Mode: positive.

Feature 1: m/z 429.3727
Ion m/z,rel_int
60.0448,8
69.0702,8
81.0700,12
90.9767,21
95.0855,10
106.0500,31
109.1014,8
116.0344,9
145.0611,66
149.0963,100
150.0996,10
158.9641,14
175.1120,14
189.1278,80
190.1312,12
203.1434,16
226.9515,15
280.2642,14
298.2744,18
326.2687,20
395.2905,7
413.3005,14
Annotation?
The ion is C29H49O2+. This scan alone may not settle the call. Much of the strong signal is not assigned to this ion. RT 321 s.

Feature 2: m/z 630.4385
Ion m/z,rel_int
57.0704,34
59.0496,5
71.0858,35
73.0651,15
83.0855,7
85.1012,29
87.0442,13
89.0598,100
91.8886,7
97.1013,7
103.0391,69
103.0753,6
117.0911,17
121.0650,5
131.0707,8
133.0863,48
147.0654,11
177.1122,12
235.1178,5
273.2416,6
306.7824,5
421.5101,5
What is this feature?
Fragments with one fitting formula: 147.0654 C6H11O4+, 133.0863 C6H13O3+, 131.0707 C6H11O3+, 117.0911 C6H13O2+, 103.0753 C5H11O2+, 103.0391 C4H7O3+, 97.1013 C7H13+, 89.0598 C4H9O2+, 87.0442 C4H7O2+, 85.1012 C6H13+, 83.0855 C6H11+, 73.0651 C4H9O+, 71.0858 C5H11+, 59.0496 C3H7O+, 57.0704 C4H9+. No formula scored well. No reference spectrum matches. RT 322 s.

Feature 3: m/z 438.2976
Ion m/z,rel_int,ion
57.0704,6,C4H9+
59.0497,5,C3H7O+
69.0703,11,C5H9+
71.0859,5,C5H11+
81.0701,6,C6H9+
84.0810,9,C5H10N+
85.1014,6,C6H13+
89.0599,17,
95.0857,10,C7H11+
97.1013,8,C7H13+
111.1170,5,C8H15+
121.1017,6,C9H13+
133.0865,12,
155.0108,11,C3H8O5P+
227.2006,12,C14H27O2+
266.2841,100,C18H36N+
267.2875,20,
284.2948,46,C18H38NO+
285.2986,11,
420.2883,22,C21H43NO5P+ (H2O lost)
421.2917,7,
438.2967,22,C21H45NO6P+ (precursor)
Best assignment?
Probably LPE O-16:1, C21H44NO6P, as [M+H]+. This scan alone may not settle the call. RT 324 s.

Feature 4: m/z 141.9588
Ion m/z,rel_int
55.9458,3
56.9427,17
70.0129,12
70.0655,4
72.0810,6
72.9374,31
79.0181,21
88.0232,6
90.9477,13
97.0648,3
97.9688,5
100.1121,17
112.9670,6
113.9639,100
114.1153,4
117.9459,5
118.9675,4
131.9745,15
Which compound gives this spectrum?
Likely inorganic or metal-containing ion. RT 328 s.

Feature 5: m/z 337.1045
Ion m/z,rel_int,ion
81.0701,21,C6H9+
83.0857,4,C6H11+
91.8897,4,
93.0699,6,C7H9+
95.0856,13,C7H11+
105.0699,6,C8H9+
107.0855,7,C8H11+
109.1013,5,C8H13+
119.0858,8,C9H11+
121.1015,13,C9H13+
123.1170,4,
133.1015,9,C10H13+
135.1170,7,C10H15+
147.1169,5,C11H15+
149.1326,5,
161.1322,10,
175.1123,4,C12H15O+
189.1639,11,
229.1952,8,
267.2107,5,
303.2318,4,
337.1047,100,C18H18NaO5+ (precursor)
Identity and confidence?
Likely formula C18H18O5 ([M+Na]+, ion C18H18NaO5+). RT 326 s.

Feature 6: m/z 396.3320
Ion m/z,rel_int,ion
57.0704,28,C4H9+
71.0858,28,C5H11+
73.0651,5,C4H9O+
74.0967,4,
81.0701,4,
83.0857,6,C6H11+
85.1013,24,C6H13+
89.0598,100,C4H9O2+
97.1014,4,C7H13+
107.0857,4,
133.0862,58,C6H13O3+
134.0896,6,
151.0970,4,C6H15O4+
177.1124,11,C8H17O4+
229.2164,8,
239.1491,24,C10H23O6+
240.1521,5,
273.2424,4,
355.1561,6,
357.1474,36,
379.3049,23,C20H43O6+ (NH3 lost)
380.3099,8,
What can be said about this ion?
Tentatively 2-[2-[2-[2-(2-decoxyethoxy)ethoxy]ethoxy]ethoxy]ethanol, CCCCCCCCCCOCCOCCOCCOCCOCCO or a related isomer (C20H42O6, [M+NH4]+). Class: Organooxygen compounds. RT 324 s.
Candidates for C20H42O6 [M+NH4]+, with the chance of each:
  2-[2-[2-[2-(2-decoxyethoxy)ethoxy]ethoxy]ethoxy]ethanol, CCCCCCCCCCOCCOCCOCCOCCOCCO: 0.50
  CCCCC(C)CCCCOCCOCCOCCOCCOCCO: 0.06
  CCCCCCC(C)CCOCCOCCOCCOCCOCCO: 0.05
  CC(C)CCCCCCCOCCOCCOCCOCCOCCO: 0.04
  CCCCCC(C)CCCOCCOCCOCCOCCOCCO: 0.04
  none of these: 0.31

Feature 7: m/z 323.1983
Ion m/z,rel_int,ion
137.0002,100,C3H6O4P+
138.0035,4,
155.0105,14,C3H8O5P+
193.0629,3,
211.0733,22,C7H16O5P+
267.1357,6,C11H24O5P+ (C4H8 lost)
Which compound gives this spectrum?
[M+H]+ of C15H31O5P, probably butyl 3-dibutoxyphosphorylpropanoate, CCCCOC(=O)CCP(=O)(OCCCC)OCCCC. RT 321 s.
Candidates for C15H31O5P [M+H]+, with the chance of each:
  butyl 3-dibutoxyphosphorylpropanoate, CCCCOC(=O)CCP(=O)(OCCCC)OCCCC: 0.73
  none of these: 0.27

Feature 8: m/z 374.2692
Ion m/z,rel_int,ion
57.0704,10,C4H9+
67.0546,15,C5H7+
72.0811,17,C4H10N+
75.9024,8,
81.0701,18,C6H9+
90.9766,17,
91.8892,15,
95.0855,14,C7H11+
98.9843,9,
107.0855,13,C8H11+
109.1014,22,C8H13+
121.1014,8,C9H13+
123.0443,90,C7H7O2+
135.0808,18,C9H11O+
137.0962,9,C9H13O+
149.0602,15,C9H9O2+
150.0635,8,
161.0595,8,C10H9O2+
163.0757,15,C10H11O2+
173.1175,8,C9H17O3+
301.1795,20,C19H25O3+ (C4H11N lost)
374.2689,100,C23H36NO3+ (precursor)
Identity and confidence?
Likely formula C23H35NO3 ([M+H]+, ion C23H36NO3+). RT 322 s.
Candidates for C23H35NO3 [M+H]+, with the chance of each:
  CC(C)CNC(=O)C=CCCCCCCCCC=Cc1ccc(O)c(O)c1 (in silico): 0.19
  none of these: 0.81

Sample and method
Species: Homo sapiens
Instrument: Q Exactive
Study design: Untargeted metabolomics of human blood plasma, serum and stool samples from a multi-site research program.
Data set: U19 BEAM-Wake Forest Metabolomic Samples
Keywords: Serum, Plasma, Fecal
Accession: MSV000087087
